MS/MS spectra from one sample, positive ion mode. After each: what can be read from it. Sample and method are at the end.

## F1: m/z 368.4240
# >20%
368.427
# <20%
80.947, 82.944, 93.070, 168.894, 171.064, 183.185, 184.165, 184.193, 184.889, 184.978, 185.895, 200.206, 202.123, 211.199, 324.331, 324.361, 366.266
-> Best ion formula, uncertain: C25H54N+. A better scan would help confirm this. Observed at 10.7 min.

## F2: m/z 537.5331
# >20%
282.279 [C18H36NO+], 283.281, 299.302 [C18H39N2O+]
# <20%
118.015, 159.099, 163.154, 234.109, 247.130, 253.264 [C16H33N2+], 254.250, 281.297 [C18H37N2+], 281.976, 282.146, 309.117, 309.316 [C21H41O+], 332.844, 415.802, 470.320
-> Best ion formula, uncertain: C34H69N2O2+. A better scan would help confirm this. Observed at 10.8 min.
Candidates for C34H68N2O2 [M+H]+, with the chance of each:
  N-[2-(hexadecanoylamino)ethyl]hexadecanamide, CCCCCCCCCCCCCCCC(=O)NCCNC(=O)CCCCCCCCCCCCCCC, p=0.28
  2-hexyl-N-[2-(2-hexyldecanoylamino)ethyl]decanamide, CCCCCCCCC(CCCCCC)C(=O)NCCNC(=O)C(CCCCCC)CCCCCCCC, p=0.03
  none of these, p=0.69

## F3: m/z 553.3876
# >20%
313.180 [C20H25O3+], 550.628, 553.385 [precursor]
# <20%
123.118, 132.985, 163.151, 190.918, 201.804, 211.126, 216.923, 233.968, 263.196 [C15H28NaO2+], 299.353, 304.309, 312.171, 315.179, 551.370, 551.632
-> [M+Na]+ of C33H54O5; a weak lead is vitamin e succinate, Cc1c(C)c2c(c(C)c1OC(=O)CCC(=O)O)CCC(C)(CCCC(C)CCCC(C)CCCC(C)C)O2 or something close to it. Observed at 10.9 min.
Candidates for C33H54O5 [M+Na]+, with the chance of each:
  vitamin e succinate, Cc1c(C)c2c(c(C)c1OC(=O)CCC(=O)O)CCC(C)(CCCC(C)CCCC(C)CCCC(C)C)O2, p=0.57
  none of these, p=0.43

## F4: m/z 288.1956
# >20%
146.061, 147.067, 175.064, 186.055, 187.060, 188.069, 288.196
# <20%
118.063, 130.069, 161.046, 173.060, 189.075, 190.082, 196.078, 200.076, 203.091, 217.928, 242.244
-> Ion formula C18H26NO2+; adduct and structure open. A better scan would help confirm this. Observed at 11.0 min.

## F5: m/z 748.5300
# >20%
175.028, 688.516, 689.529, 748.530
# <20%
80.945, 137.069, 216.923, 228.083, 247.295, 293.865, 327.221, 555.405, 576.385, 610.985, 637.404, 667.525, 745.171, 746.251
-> Best ion formula, uncertain: C41H75NNaO9+. Another ion of the same compound would help confirm this. Observed at 11.0 min.

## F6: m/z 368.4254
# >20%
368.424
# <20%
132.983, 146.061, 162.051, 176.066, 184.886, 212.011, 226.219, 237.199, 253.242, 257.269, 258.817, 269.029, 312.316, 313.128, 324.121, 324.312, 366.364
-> Best ion formula, uncertain: C25H54N+. A better scan would help confirm this. Much of the strong signal is not assigned to this ion. Observed at 11.3 min.

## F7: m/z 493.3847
# >20%
269.134, 381.259 [C20H38NaO5+], 493.383 [precursor]
# <20%
107.966, 162.047, 177.082, 184.891, 191.969, 223.133 [C13H19O3+], 270.134, 337.151, 345.355, 364.794, 380.325, 382.262, 383.257, 429.348, 452.319
-> Likely formula C28H54O5 ([M+Na]+, ion C28H54NaO5+). A better scan would help confirm this. Observed at 11.4 min.
Candidates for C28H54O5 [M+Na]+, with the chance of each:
  2-ethylhexyl 6-[6-(2-ethylhexoxy)-6-oxohexoxy]hexanoate, CCCCC(CC)COC(=O)CCCCCOCCCCCC(=O)OCC(CC)CCCC, p=0.17
  none of these, p=0.83

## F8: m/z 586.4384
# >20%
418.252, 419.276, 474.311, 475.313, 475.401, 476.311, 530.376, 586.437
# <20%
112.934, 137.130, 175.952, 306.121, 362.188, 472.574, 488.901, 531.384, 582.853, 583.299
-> Best ion formula, uncertain: C36H61NO3P+. A better scan would help confirm this. Observed at 11.8 min.

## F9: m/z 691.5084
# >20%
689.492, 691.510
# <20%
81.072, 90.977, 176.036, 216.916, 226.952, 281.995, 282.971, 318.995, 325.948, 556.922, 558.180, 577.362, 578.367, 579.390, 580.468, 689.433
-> Best ion formula, uncertain: C39H72NaO8+. Another ion of the same compound would help confirm this. Observed at 12.4 min.

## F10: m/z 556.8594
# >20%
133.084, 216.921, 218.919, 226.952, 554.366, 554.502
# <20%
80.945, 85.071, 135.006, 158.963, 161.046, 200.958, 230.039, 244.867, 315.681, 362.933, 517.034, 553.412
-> Tentative formulas, best first: C10H13BrCl2KN2O13+ (score 0.60, explains 59%). Top candidate: [M+K]+ of C10H13BrCl2N2O13. Under C10H13BrCl2KN2O13+: fragments: 244.867 CH3BrKO7+, 216.921 C6H4Cl2KO2+, 133.084 C6H13O3+. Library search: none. Observed at 12.7 min.

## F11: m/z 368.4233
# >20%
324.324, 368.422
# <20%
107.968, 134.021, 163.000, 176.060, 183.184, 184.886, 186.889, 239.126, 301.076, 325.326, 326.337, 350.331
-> Best ion formula, uncertain: C25H54N+. A better scan would help confirm this. Observed at 12.8 min.

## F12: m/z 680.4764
# >20%
439.195, 495.263 [C30H40O4P+], 496.269, 551.325 [C34H48O4P+], 552.333, 607.388 [C38H56O4P+], 608.390, 663.445, 664.454
# <20%
175.029, 226.946, 242.922, 340.044, 497.275, 553.330, 609.398, 665.452, 677.406
-> Likely Tris(2,4-di-tert-butylphenyl)phosphate, CC(C)(C)c1ccc(OP(=O)(Oc2ccc(C(C)(C)C)cc2C(C)(C)C)Oc2ccc(C(C)(C)C)cc2C(C)(C)C)c(C(C)(C)C)c1 (C42H63O4P, [M+NH4]+). Observed at 13.0 min.
Candidates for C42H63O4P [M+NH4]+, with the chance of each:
  Tris(2,4-di-tert-butylphenyl)phosphate, CC(C)(C)c1ccc(OP(=O)(Oc2ccc(C(C)(C)C)cc2C(C)(C)C)Oc2ccc(C(C)(C)C)cc2C(C)(C)C)c(C(C)(C)C)c1, p=0.79
  none of these, p=0.21

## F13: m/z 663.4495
# >20%
226.950, 495.260 [C30H40O4P+], 496.268, 551.321, 552.327, 607.390 [C38H56O4P+], 608.392
# <20%
136.121, 144.078, 158.963, 219.167, 434.901, 439.201 [C26H32O4P+], 440.199, 543.501, 553.330, 609.393, 663.446 [precursor]
-> Tentatively Tris(2,4-di-tert-butylphenyl)phosphate, CC(C)(C)c1ccc(OP(=O)(Oc2ccc(C(C)(C)C)cc2C(C)(C)C)Oc2ccc(C(C)(C)C)cc2C(C)(C)C)c(C(C)(C)C)c1 (C42H63O4P, [M+H]+). Class: Organic phosphoric acids and derivatives. Observed at 13.0 min.
Candidates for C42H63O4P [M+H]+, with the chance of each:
  Tris(2,4-di-tert-butylphenyl)phosphate, CC(C)(C)c1ccc(OP(=O)(Oc2ccc(C(C)(C)C)cc2C(C)(C)C)Oc2ccc(C(C)(C)C)cc2C(C)(C)C)c(C(C)(C)C)c1, p=0.56
  tris(3,5-ditert-butylphenyl) phosphate, CC(C)(C)c1cc(OP(=O)(Oc2cc(C(C)(C)C)cc(C(C)(C)C)c2)Oc2cc(C(C)(C)C)cc(C(C)(C)C)c2)cc(C(C)(C)C)c1, p=0.04
  none of these, p=0.40

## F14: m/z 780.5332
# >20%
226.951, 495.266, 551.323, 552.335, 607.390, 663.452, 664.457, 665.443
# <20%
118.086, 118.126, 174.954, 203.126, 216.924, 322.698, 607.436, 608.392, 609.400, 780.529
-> Fragments with one fitting formula: 118.086 C5H12NO2+. No confident formula. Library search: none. Observed at 13.0 min.

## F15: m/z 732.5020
# >20%
226.951, 687.444 [C39H60N4NaO5+], 688.442 [C38H59N5NaO5+]
# <20%
90.978 [C3NaO2+], 99.083, 117.089, 158.968, 314.291 [C16H36N5O+], 430.902, 433.967, 551.318, 592.544, 607.377 [C33H52N4NaO5+], 663.448, 686.434, 687.535, 688.566, 689.443
-> Best ion formula, uncertain: C41H67N5NaO5+. Observed at 13.1 min.
Candidates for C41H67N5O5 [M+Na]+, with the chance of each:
  CC(C)C(C)C1(C)CCC2(C)C3CCC4C5(COCC4(C)C(OCC(C)(C(C)C)N(C)C)C(n4ncnc4C(N)=O)C5)C3=CCC2(C)C1C(=O)O, p=0.13
  CCNC(C)(COC1C(n2ncnc2C(N)=O)CC23COCC1(C)C2CCC1C3=CCC2(C)C(C(=O)O)C(C)(C(C)C(C)C)CCC12C)C(C)C, p=0.07
  none of these, p=0.80

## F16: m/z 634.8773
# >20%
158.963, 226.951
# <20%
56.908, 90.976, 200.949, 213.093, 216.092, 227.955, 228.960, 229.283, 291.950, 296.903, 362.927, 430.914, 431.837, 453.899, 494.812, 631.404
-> Likely inorganic or metal-containing ion. A better scan would help confirm this. Observed at 13.2 min.

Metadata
Study organism: Homo sapiens
Mass spectrometer: maXis
Preparation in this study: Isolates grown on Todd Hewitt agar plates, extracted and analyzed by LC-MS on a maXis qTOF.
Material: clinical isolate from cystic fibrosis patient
Medium: Todd Hewitt agar
Project: CF Strains Todd Hewitt Agar
Tags: Cystic fibrosis, bacterial isolates
